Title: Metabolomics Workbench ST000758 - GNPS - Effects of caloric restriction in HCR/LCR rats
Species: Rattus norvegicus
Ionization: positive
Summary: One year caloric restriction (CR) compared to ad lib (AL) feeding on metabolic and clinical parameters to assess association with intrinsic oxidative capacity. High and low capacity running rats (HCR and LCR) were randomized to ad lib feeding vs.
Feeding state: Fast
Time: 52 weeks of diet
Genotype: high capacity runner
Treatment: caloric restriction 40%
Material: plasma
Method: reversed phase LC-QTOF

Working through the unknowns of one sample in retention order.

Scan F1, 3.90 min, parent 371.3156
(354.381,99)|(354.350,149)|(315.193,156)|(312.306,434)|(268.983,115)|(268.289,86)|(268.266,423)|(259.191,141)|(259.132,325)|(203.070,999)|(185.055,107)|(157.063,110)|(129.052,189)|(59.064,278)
Tentative composition C22H43O4+.

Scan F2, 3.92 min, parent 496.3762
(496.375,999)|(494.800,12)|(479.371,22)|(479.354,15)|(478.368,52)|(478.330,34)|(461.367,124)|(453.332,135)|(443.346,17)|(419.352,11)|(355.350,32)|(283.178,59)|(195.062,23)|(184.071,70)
Tentative composition C25H55NO6P+. This scan alone may not settle the call.

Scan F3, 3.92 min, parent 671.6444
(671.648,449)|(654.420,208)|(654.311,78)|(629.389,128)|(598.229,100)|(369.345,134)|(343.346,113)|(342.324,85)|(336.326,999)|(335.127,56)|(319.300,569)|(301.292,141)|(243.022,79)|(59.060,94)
Tentatively the lipid FA 22:2 amide (C22H41NO, [2M+H]+). This ion alone may not settle the call. (p = 0.66).
Peak formulas, by exact mass: 59.060 C2H7N2+ | 319.300 C22H39O+ | 336.326 C22H42NO+ | 671.648 C44H83N2O2+ precursor

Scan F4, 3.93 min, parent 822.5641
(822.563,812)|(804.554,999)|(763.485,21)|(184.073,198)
Probably PC 38:6;O, C46H80NO9P, as [M+H]+. (p = 0.80).
Peak formulas, by exact mass: 184.073 C5H15NO4P+ | 804.554 C46H79NO8P+ loss of H2O | 822.563 C46H81NO9P+ precursor

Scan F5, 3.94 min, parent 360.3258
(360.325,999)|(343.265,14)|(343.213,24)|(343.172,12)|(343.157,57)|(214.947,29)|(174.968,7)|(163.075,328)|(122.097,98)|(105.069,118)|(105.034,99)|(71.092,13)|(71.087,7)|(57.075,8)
The ion is C24H42NO+.

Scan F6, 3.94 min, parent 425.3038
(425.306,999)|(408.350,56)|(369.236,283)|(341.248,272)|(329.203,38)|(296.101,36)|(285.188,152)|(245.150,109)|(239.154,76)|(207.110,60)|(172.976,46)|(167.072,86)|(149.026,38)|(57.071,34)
Tentative composition C28H41O3+. This scan alone may not settle the call.

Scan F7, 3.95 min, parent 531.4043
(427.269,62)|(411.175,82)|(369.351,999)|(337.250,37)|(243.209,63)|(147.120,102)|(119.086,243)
Tentative composition C33H55O5+. Likely class: Steroids and steroid derivatives. (p = 0.71).
Candidates, with the chance of each: CC(C)CCCC(C)C1CCC2C3CC=C4CC(OC(=O)CCC(=O)OCCO)CCC4(C)C3CCC12C as [M+H]+ (0.11) | cholesteryl galactoside, CC(C)CCCC(C)C1CCC2C3CC=C4CC(OC5OC(CO)C(O)C(O)C5O)CCC4(C)C3CCC12C as [M+H-H2O]+ (0.05) | CC(C)CCCC(C)C1CCC2C3CC=C4CC(OCCOC(=O)CCC(=O)O)CCC4(C)C3CCC12C as [M+H]+ (0.04) | something else (0.80)
Peak formulas, by exact mass: 119.086 C9H11+ | 369.351 C27H45+

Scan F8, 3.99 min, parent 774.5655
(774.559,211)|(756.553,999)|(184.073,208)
Probably PC 34:2;O, C42H80NO9P, as [M+H]+. (p = 0.75).
Peak formulas, by exact mass: 184.073 C5H15NO4P+ | 756.553 C42H79NO8P+ loss of H2O | 774.559 C42H81NO9P+ precursor

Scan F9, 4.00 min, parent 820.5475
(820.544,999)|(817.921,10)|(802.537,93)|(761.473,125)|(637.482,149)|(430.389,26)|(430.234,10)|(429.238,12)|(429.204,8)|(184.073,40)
Probably PC 36:4;O, C44H80NO9P, as [M+Na]+. (p = 0.86).
Peak formulas, by exact mass: 430.389 C25H52NO4+ | 761.473 C41H71NaO9P+ loss of C3H9N | 802.537 C44H78NNaO8P+ loss of H2O | 820.544 C44H80NNaO9P+ precursor

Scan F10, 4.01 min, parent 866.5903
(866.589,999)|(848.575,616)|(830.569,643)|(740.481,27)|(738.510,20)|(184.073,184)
Tentatively the lipid PC 40:6;O2 (C48H84NO10P, [M+H]+). (p = 0.59).
Peak formulas, by exact mass: 184.073 C5H15NO4P+ | 830.569 C48H81NO8P+ loss of 2 H2O | 866.589 C48H85NO10P+ precursor

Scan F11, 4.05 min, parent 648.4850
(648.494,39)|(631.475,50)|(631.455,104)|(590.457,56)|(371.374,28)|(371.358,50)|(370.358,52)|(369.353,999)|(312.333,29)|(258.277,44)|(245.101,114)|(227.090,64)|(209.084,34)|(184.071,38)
Ion C38H66NO7+, likely [M+NH4]+ of C38H62O7; structure open. Likely class: Steroids and steroid derivatives. (p = 0.77).
Candidates for C38H62O7 [M+NH4]+, with the chance of each: CC=C(C)C(=O)OCC1OC(OC2CCC3(C)C(=CCC4C3CCC3(C)C(C(C)CCCC(C)C)CCC43)C2)C(O)C(O)C1O (in silico) (0.13) | C=C(C)C(=O)OCCOCCOCCOC(=O)OC1CCC2(C)C(=CCC3C2CCC2(C)C(C(C)CCCC(C)C)CCC32)C1 (0.04) | something else (0.83)
Peak formulas, by exact mass: 245.101 C11H17O6+ | 369.353 C27H45+ | 631.455 C38H63O7+ loss of NH3

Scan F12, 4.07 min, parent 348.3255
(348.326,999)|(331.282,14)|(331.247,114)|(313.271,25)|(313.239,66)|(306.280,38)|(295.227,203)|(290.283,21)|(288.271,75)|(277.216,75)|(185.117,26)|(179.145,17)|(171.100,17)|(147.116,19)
Tentative composition C23H42NO+. The call may need more than this one scan.

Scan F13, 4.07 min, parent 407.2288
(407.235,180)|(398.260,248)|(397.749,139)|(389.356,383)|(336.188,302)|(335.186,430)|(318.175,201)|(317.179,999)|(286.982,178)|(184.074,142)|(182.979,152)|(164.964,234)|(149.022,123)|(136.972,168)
Tentative composition C20H39O4S2+. This scan alone may not settle the call.

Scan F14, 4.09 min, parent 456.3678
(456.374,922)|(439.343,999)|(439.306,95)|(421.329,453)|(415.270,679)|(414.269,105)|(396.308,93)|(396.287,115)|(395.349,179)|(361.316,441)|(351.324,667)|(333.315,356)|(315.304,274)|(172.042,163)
Mass differences fit NH3 to 439.343.

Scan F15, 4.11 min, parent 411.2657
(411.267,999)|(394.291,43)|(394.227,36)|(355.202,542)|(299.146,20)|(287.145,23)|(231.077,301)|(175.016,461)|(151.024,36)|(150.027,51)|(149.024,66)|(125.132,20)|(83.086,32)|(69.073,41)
Tentative composition C23H40O4P+. (p = 0.57).
Candidates for C23H39O4P [M+H]+, with the chance of each: CCCCOP(=O)(OCCCC)Oc1ccc(C2CCC(CCC)CC2)cc1 (in silico) (0.15) | something else (0.85)
Peak formulas, by exact mass: 83.086 C6H11+ | 175.016 C6H8O4P+ | 231.077 C10H16O4P+ | 355.202 C19H32O4P+ loss of C4H8 | 411.267 C23H40O4P+ precursor
